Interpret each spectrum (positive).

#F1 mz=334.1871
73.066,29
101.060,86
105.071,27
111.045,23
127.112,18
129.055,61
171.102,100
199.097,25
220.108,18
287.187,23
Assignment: Formula candidates: C15H28NO7+ 0.19. Fragments with one fitting formula: 129.055 C6H9O3+, 127.112 C8H15O+, 111.045 C6H7O2+, 105.071 C8H9+, 101.060 C5H9O2+, 73.066 C4H9O+. tR 391 s.

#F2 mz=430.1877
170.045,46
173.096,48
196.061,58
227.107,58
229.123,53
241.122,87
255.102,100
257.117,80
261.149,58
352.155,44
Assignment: Likely calcium adduct ion: CaC16H37NO7Cl+. tR 391 s.

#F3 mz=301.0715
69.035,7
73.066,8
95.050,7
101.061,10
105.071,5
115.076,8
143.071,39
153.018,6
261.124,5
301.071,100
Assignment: Fragments with one fitting formula: 115.076 C6H11O2+, 105.071 C8H9+, 101.061 C5H9O2+, 95.050 C6H7O+, 73.066 C4H9O+, 69.035 C4H5O+. tR 392 s.

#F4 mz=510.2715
121.065,4
135.081,28
173.081,20 = C8H13O4+
173.096,26 = C12H13O+
187.073,6
191.107,12 = C12H15O2+
209.118,100 = C12H17O3+
210.121,15
307.154,13 = C17H23O5+
452.168,16
Assignment: C26H40NO9+; most likely C26H36O9 as [M+NH4]+. No structure assigned. tR 392 s.

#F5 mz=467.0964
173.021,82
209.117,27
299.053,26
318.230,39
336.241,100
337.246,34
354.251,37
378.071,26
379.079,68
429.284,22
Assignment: Unassigned. tR 393 s.

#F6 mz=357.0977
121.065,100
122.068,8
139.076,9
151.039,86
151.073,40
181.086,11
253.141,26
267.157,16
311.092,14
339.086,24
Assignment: Formula candidates: C17H19ClN2NaO3+ 0.12. tR 393 s.

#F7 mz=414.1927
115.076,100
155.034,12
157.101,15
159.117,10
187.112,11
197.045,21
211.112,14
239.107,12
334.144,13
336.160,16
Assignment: Likely calcium adduct ion: CaC17H32N3O6+. tR 396 s.

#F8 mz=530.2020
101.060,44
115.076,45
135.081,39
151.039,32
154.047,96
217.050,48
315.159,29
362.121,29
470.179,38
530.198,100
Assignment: Fragments with one fitting formula: 115.076 C6H11O2+, 101.060 C5H9O2+. tR 396 s.

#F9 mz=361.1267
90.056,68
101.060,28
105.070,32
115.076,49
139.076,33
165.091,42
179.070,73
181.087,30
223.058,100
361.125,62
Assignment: Fragments with one fitting formula: 115.076 C6H11O2+, 105.070 C8H9+, 101.060 C5H9O2+, 90.056 C3H8NO2+. tR 397 s.

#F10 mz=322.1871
73.066,29 = C4H9O+
86.097,20
87.081,66 = C5H11O+
101.060,65 = C5H9O2+
105.071,34 = C8H9+
115.076,29 = C6H11O2+
120.081,24
121.065,100
139.076,20 = C8H11O2+
287.149,46 = C14H23O6+ (loss of H2O + NH3)
Assignment: Tentative composition C14H28NO7+. A better scan would help confirm this. tR 397 s.

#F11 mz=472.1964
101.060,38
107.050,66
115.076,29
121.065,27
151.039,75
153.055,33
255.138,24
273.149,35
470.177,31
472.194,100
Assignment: Formula candidates: C18H35NO11P+ 0.48; C23H31NNaO8+ 0.09. Fragments with one fitting formula: 107.050 C7H7O+, 101.060 C5H9O2+. tR 397 s.

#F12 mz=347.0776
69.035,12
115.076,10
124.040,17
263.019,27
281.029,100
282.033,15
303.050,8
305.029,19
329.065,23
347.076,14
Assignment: Formula candidates: C17H15O8+ 0.75. If C17H15O8+: assigned ions: 329.065 C17H13O7+, 305.029 C14H9O8+, 303.050 C15H11O7+, 281.029 C12H9O8+, 263.019 C12H7O7+, 69.035 C4H5O+. tR 399 s.

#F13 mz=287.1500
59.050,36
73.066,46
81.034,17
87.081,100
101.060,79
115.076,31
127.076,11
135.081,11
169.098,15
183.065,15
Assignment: Formula candidates: C15H19N4O2+ 0.17; C14H23O6+ 0.12. Fragments with one fitting formula: 127.076 C7H11O2+, 115.076 C6H11O2+, 101.060 C5H9O2+, 87.081 C5H11O+, 81.034 C5H5O+, 73.066 C4H9O+. tR 399 s.

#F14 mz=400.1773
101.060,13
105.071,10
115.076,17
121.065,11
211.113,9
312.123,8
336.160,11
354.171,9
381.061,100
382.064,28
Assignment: Tentative composition C22H26NO6+. A better scan would help confirm this. Much of the strong signal is not assigned to this ion. tR 399 s.

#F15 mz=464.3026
209.117,51 = C12H17O3+
227.143,27 = C16H19O+
253.159,17 = C18H21O+
317.227,35 = C24H29+
335.237,100 = C24H31O+
336.240,28
337.252,19
353.247,31 = C24H33O2+
410.269,21 = C26H36NO3+ (loss of 3 H2O)
428.279,21 = C26H38NO4+ (loss of 2 H2O)
Assignment: Tentatively 7-oxo-glycodeoxycholate, CC(CCC(=O)NCC(=O)O)C1CCC2C3C(=O)CC4CC(O)CCC4(C)C3CC(O)C12C (C26H41NO6, [M+H]+). tR 400 s.
Chance of each structure for C26H41NO6 [M+H]+: 7-oxo-glycodeoxycholate, CC(CCC(=O)NCC(=O)O)C1CCC2C3C(=O)CC4CC(O)CCC4(C)C3CC(O)C12C, p=53%; other, p=47%

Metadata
Species: Fusarium fujikuroi
Acquired on: Q Exactive
Study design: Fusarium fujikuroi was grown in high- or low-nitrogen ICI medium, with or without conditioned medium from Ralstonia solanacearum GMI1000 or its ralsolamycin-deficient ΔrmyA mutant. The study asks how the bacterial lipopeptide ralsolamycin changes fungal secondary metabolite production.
Medium: low-nitrogen ICI medium (6 mM NH4NO3)
Material: culture extract
Treatment: conditioned medium of R. solanacearum GMI1000 (ralsolamycin producer)
Project: Fusarium
